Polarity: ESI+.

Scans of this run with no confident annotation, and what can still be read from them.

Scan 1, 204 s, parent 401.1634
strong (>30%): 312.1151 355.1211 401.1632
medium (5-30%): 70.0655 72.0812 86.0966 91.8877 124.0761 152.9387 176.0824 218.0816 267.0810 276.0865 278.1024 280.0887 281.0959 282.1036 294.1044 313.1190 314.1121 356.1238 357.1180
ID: Mass differences fit C2H6O to 355.1211. By mass alone: 124.0761 C7H10NO+, 86.0966 C5H12N+, 72.0812 C4H10N+, 70.0655 C4H8N+.

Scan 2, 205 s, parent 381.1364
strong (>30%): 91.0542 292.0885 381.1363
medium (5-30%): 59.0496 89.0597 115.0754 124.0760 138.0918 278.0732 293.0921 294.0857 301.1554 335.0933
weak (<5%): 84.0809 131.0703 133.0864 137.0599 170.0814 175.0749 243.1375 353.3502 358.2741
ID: Best ion formula, uncertain: C22H22ClN2O2+. Another ion of the same compound would help confirm this. (p = 0.53).
Peak formulas, by exact mass: m/z 381.1363 C22H22ClN2O2+ precursor; m/z 292.0885 C19H15ClN+ loss of C3H7NO2; m/z 278.0732 C18H13ClN+; m/z 243.1375 C16H19O2+; m/z 175.0749 C11H11O2+; m/z 138.0918 C8H12NO+; m/z 137.0599 C8H9O2+; m/z 124.0760 C7H10NO+; m/z 115.0754 C6H11O2+; m/z 91.0542 C7H7+; m/z 84.0809 C5H10N+; m/z 59.0496 C3H7O+

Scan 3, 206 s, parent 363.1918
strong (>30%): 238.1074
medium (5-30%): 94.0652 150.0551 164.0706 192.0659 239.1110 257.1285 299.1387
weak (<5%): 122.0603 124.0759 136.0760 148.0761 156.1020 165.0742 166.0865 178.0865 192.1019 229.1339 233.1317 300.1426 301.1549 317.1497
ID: Best ion formula, uncertain: C19H27N2O5+. (p = 0.51).
Peak formulas, by exact mass: m/z 299.1387 C17H19N2O3+ loss of C2H8O2; m/z 257.1285 C15H17N2O2+; m/z 238.1074 C12H16NO4+; m/z 192.0659 C10H10NO3+; m/z 166.0865 C9H12NO2+; m/z 164.0706 C9H10NO2+; m/z 150.0551 C8H8NO2+; m/z 94.0652 C6H8N+

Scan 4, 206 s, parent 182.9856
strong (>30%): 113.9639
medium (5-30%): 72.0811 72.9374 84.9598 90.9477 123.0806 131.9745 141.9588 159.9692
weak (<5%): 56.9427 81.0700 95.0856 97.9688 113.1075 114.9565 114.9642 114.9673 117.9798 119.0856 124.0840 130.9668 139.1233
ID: Likely inorganic or metal-containing ion. (p = 0.80)

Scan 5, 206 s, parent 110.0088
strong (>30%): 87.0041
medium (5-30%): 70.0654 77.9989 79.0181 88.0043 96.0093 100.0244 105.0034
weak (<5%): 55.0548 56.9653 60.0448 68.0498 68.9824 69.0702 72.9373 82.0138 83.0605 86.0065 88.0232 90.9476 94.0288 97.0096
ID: Probably not a sample metabolite as such: magnesium adduct ion, MgC3H4NO2+. (p = 0.94)

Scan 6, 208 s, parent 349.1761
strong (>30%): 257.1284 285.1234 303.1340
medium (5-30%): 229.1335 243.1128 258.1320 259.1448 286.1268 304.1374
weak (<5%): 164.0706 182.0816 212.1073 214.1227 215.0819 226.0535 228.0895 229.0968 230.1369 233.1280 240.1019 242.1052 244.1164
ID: Likely formula C18H24N2O5 ([M+H]+, ion C18H25N2O5+). (p = 0.72).
Peak formulas, by exact mass: m/z 303.1340 C16H19N2O4+ loss of C2H6O; m/z 285.1234 C16H17N2O3+ loss of C2H8O2; m/z 259.1448 C15H19N2O2+ loss of C3H6O3; m/z 257.1284 C15H17N2O2+ loss of C3H8O3; m/z 243.1128 C14H15N2O2+; m/z 229.1335 C14H17N2O+

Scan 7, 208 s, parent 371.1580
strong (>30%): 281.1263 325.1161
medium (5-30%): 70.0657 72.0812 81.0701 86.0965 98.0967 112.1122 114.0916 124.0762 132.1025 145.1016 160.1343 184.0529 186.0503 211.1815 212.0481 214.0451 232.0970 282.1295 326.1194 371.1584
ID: Best ion formula, uncertain: C18H24N2NaO5+. Another ion of the same compound would help confirm this. (p = 0.71).
Peak formulas, by exact mass: m/z 371.1584 C18H24N2NaO5+ precursor; m/z 325.1161 C16H18N2NaO4+ loss of C2H6O; m/z 281.1263 C15H18N2NaO2+ loss of C3H6O3; m/z 232.0970 C13H14NO3+; m/z 160.1343 C8H18NO2+; m/z 145.1016 C11H13+; m/z 132.1025 C6H14NO2+; m/z 124.0762 C7H10NO+; m/z 114.0916 C6H12NO+; m/z 112.1122 C7H14N+; m/z 98.0967 C6H12N+; m/z 86.0965 C5H12N+; m/z 81.0701 C6H9+; m/z 72.0812 C4H10N+; m/z 70.0657 C4H8N+

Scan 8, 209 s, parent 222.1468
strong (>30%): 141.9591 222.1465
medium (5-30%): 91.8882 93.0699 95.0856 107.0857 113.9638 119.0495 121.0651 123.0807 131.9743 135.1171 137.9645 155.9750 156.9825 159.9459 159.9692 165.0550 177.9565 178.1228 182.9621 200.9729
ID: Likely inorganic or metal-containing ion. This scan alone may not settle the call. (p = 0.78)

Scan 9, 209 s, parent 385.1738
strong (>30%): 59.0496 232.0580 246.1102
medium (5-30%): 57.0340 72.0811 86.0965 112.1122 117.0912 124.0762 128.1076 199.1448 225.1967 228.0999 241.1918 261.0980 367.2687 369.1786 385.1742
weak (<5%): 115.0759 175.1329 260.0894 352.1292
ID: Best ion formula, uncertain: C19H26N2NaO5+. Another ion of the same compound would help confirm this. (p = 0.64).
Peak formulas, by exact mass: m/z 385.1742 C19H26N2NaO5+ precursor; m/z 261.0980 C12H16NNaO4+•; m/z 260.0894 C12H15NNaO4+; m/z 246.1102 C12H17NNaO3+; m/z 232.0580 C10H11NNaO4+; m/z 228.0999 C12H15NNaO2+; m/z 199.1448 C10H19N2O2+; m/z 175.1329 C9H19O3+; m/z 128.1076 C7H14NO+; m/z 124.0762 C7H10NO+; m/z 117.0912 C6H13O2+; m/z 115.0759 C6H11O2+; m/z 112.1122 C7H14N+; m/z 86.0965 C5H12N+; m/z 72.0811 C4H10N+; m/z 59.0496 C3H7O+; m/z 57.0340 C3H5O+

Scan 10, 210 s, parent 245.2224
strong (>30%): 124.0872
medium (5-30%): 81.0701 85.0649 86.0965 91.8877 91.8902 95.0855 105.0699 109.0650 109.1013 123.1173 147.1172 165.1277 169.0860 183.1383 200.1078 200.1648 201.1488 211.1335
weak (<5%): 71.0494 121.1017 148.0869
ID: Mass differences fit C2H7N to 200.1648. By mass alone: 109.1013 C8H13+, 95.0855 C7H11+, 86.0965 C5H12N+, 85.0649 C5H9O+, 81.0701 C6H9+.

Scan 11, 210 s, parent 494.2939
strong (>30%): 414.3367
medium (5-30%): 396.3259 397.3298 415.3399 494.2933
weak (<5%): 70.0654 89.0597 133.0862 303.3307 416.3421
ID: Likely formula C27H43NO5S ([M+H]+, ion C27H44NO5S+). (p = 0.81).
Peak formulas, by exact mass: m/z 494.2933 C27H44NO5S+ precursor; m/z 414.3367 C27H44NO2+ loss of SO3; m/z 396.3259 C27H42NO+ loss of H2O4S

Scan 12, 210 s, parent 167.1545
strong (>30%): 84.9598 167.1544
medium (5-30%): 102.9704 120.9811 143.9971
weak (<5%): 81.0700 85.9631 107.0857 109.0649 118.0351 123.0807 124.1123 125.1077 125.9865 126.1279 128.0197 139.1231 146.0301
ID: Best ion formula, uncertain: C10H19N2+. Possibly formed in the source. Much of the strong signal is not assigned to this ion.

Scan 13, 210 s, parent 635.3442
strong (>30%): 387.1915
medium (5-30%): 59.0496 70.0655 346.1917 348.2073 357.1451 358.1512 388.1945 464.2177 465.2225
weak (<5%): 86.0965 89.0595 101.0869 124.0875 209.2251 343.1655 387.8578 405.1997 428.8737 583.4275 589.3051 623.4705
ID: By mass alone: 70.0655 C4H8N+, 59.0496 C3H7O+.

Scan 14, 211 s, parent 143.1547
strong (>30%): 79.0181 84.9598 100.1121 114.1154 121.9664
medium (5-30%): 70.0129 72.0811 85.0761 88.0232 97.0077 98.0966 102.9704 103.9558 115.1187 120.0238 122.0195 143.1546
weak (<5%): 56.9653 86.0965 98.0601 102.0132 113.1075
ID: Likely formula C8H18N2 ([M+H]+, ion C8H19N2+). Much of the strong signal is not assigned to this ion.

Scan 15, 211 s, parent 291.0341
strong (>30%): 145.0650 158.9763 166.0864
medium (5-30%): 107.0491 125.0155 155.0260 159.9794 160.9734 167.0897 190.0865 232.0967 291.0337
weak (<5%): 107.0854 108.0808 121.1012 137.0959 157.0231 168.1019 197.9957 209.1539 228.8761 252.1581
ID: Best ion formula, uncertain: C16H13Cl2O+. This scan alone may not settle the call. Much of the strong signal is not assigned to this ion.

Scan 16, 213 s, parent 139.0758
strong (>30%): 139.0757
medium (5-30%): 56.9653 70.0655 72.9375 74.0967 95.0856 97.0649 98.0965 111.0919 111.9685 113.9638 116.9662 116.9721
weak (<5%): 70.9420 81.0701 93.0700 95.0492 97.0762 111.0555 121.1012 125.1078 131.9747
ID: Mass differences fit C2H2O to 97.0649, CO2 to 95.0856, CH2O2 to 93.0700. By mass alone: 111.0555 C5H7N2O+, 97.0762 C5H9N2+, 97.0649 C6H9O+, 95.0856 C7H11+, 95.0492 C6H7O+, 93.0700 C7H9+, 81.0701 C6H9+, 74.0967 C4H12N+, 70.0655 C4H8N+. Commonly read as 70.0655 (proline immonium), though other structures fit.

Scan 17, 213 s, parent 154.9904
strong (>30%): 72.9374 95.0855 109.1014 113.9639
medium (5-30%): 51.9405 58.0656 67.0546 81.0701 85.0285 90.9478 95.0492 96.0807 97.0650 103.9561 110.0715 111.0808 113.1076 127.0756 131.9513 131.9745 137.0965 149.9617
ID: Probably not a sample metabolite as such: iron adduct ion, FeC4H7N2O+. (p = 0.95)

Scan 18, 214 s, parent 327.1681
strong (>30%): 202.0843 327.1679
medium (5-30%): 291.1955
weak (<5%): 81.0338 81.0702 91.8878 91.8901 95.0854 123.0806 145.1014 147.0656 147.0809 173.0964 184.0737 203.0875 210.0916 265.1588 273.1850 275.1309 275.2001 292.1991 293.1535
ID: Best ion formula, uncertain: C17H24N2NaO3+. (p = 0.55).
Peak formulas, by exact mass: m/z 327.1679 C17H24N2NaO3+ precursor; m/z 210.0916 C14H12NO+; m/z 202.0843 C10H13NNaO2+; m/z 184.0737 C10H11NNaO+; m/z 173.0964 C12H13O+; m/z 147.0809 C10H11O+; m/z 145.1014 C11H13+; m/z 123.0806 C8H11O+; m/z 95.0854 C7H11+; m/z 81.0702 C6H9+; m/z 81.0338 C5H5O+

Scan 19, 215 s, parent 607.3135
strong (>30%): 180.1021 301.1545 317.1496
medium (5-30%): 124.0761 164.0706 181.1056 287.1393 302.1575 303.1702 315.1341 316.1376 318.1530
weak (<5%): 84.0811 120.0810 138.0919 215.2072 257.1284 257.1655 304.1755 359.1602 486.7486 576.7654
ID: Likely formula C33H42N4O7 ([M+H]+, ion C33H43N4O7+). Likely class: Tetrapyrroles and derivatives. (p = 0.81).
Peak formulas, by exact mass: m/z 359.1602 C19H23N2O5+; m/z 317.1496 C17H21N2O4+; m/z 315.1341 C17H19N2O4+; m/z 303.1702 C17H23N2O3+; m/z 301.1545 C17H21N2O3+; m/z 287.1393 C16H19N2O3+; m/z 180.1021 C10H14NO2+; m/z 164.0706 C9H10NO2+; m/z 124.0761 C7H10NO+

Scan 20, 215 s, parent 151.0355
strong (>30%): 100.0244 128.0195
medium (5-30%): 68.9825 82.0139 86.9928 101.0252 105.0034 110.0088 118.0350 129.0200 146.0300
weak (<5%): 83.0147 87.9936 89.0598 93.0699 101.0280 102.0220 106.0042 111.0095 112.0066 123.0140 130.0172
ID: Probably not a sample metabolite as such: magnesium adduct ion, MgC5H7N2O2+. (p = 0.79)

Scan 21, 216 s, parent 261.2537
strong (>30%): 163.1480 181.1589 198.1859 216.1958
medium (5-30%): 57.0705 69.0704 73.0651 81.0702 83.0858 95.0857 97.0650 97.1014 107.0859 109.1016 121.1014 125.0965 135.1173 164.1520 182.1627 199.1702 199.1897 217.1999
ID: Best ion formula, uncertain: C14H33N2O2+. (p = 0.53).
Peak formulas, by exact mass: m/z 216.1958 C12H26NO2+ loss of C2H7N; m/z 198.1859 C12H24NO+ loss of C2H9NO; m/z 135.1173 C10H15+; m/z 125.0965 C8H13O+; m/z 121.1014 C9H13+; m/z 109.1016 C8H13+; m/z 107.0859 C8H11+; m/z 97.1014 C7H13+; m/z 97.0650 C6H9O+; m/z 95.0857 C7H11+; m/z 83.0858 C6H11+; m/z 81.0702 C6H9+; m/z 73.0651 C4H9O+; m/z 69.0704 C5H9+; m/z 57.0705 C4H9+

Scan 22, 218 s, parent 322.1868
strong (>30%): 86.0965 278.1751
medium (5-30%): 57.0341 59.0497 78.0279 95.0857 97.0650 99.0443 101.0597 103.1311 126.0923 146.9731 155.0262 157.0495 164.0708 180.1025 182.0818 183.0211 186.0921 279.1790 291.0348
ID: Best ion formula, uncertain: C14H28NO7+. This scan alone may not settle the call. (p = 0.57).
Peak formulas, by exact mass: m/z 164.0708 C9H10NO2+; m/z 157.0495 C7H9O4+; m/z 101.0597 C5H9O2+; m/z 99.0443 C5H7O2+; m/z 97.0650 C6H9O+; m/z 95.0857 C7H11+; m/z 59.0497 C3H7O+; m/z 57.0341 C3H5O+
